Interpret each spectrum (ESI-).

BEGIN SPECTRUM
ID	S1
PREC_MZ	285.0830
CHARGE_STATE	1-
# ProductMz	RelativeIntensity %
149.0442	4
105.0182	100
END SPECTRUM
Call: Best ion formula, uncertain: C9H17O10-. Class: Fatty Acyls. It comes off at 459 s. Collision energy 30.
Fragment ions: 105.0182 C3H5O4-; 149.0442 C5H9O5-

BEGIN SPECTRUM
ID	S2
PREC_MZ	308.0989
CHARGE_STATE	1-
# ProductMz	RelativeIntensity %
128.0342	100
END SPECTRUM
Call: C11H18NO9-; most likely C11H19NO9 as [M-H]-. No structure assigned. This scan alone may not settle the call. It comes off at 458 s. Collision energy 30.
Possible structures for C11H19NO9 [M-H]- (probability): NC(CCC(=O)OC1OC(CO)C(O)C(O)C1O)C(=O)O: 34%; not listed: 66%
Fragment ions: 128.0342 C5H6NO3-

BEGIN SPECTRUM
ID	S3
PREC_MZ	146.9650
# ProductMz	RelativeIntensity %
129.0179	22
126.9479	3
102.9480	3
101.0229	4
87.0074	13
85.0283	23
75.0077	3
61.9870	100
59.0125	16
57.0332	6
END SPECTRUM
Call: Likely inorganic or metal-containing ion. This scan alone may not settle the call. The spectrum may be mixed. It comes off at 462 s. Collision energy 30.

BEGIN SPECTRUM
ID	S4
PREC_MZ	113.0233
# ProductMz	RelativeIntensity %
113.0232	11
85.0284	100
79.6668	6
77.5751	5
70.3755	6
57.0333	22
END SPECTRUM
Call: C5H5O3-; most likely C5H6O3 as [M-H]-. No structure assigned. Class: Organooxygen compounds. The spectrum may be mixed. It comes off at 461 s. Collision energy 30.
Possible structures for C5H6O3 [M-H]- (probability): CC1=C(O)C(=O)CO1: 31%; 3-hydroxy-2-oxopent-3-enal, CC=C(O)C(=O)C=O: 5%; 5-hydroxy-2-oxopent-3-enal, O=CC(=O)C=CCO: 4%; CC1=COC(O)C1=O (in silico): 3%; not listed: 57%
Fragment ions: 57.0333 C3H5O-; 85.0284 C4H5O2-; 113.0232 precursor

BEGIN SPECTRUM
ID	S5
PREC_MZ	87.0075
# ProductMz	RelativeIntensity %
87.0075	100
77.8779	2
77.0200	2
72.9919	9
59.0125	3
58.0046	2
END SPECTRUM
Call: Candidate ion formulas, none certain: C3H3O3- (70% of fragment height). If right, neutral C3H4O3, [M-H]-. Assuming C3H3O3-: fragment formulas: 72.9919 C2HO3-, 59.0125 C2H3O2-. Precursor loses CO to 59.0125. It comes off at 460 s. Collision energy 30.

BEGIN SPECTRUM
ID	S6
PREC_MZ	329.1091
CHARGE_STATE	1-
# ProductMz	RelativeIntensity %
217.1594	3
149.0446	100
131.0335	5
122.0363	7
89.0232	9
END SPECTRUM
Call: Candidate ion formulas, none certain: C12H17N4O7- (92% of fragment height). Precursor loses C6H12O6 to 149.0446. By mass alone: 89.0232 C3H5O3-. It comes off at 458 s. Collision energy 30.

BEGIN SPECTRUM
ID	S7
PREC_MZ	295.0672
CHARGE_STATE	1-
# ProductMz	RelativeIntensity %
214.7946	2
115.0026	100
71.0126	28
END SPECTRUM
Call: Best ion formula, uncertain: C10H15O10-. It comes off at 460 s. Collision energy 30.
Possible structures for C10H16O10 [M-H]- (probability): Malic acid-1-O-glucopyranoside, O=C(O)CC(OC1OC(CO)C(O)C(O)C1O)C(=O)O: 27%; O=C(O)C=CC(=O)OC(O)C(O)C(O)C(O)C(O)CO: 7%; O=CC(OC(=O)C(O)CC(=O)O)C(O)C(O)C(O)CO: 6%; O=C(O)CC(O)C(=O)OCC1OC(O)C(O)C(O)C1O: 6%; not listed: 54%
Fragment ions: 71.0126 C3H3O2-; 115.0026 C4H3O4-

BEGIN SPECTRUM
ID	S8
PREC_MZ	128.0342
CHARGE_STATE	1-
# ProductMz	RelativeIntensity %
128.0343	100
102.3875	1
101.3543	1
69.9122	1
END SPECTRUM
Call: Best ion formula, uncertain: C5H6NO3-. May be an in-source fragment. It comes off at 459 s. Collision energy 30.

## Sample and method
Species: Arabidopsis thaliana
MS platform: Thermo Q Exactive HF hybrid Orbitrap
Method: HILIC amide, negative mode
Material: plant tissue
Project: Arabidopsis Nit1 knockout metabolomics
Accession: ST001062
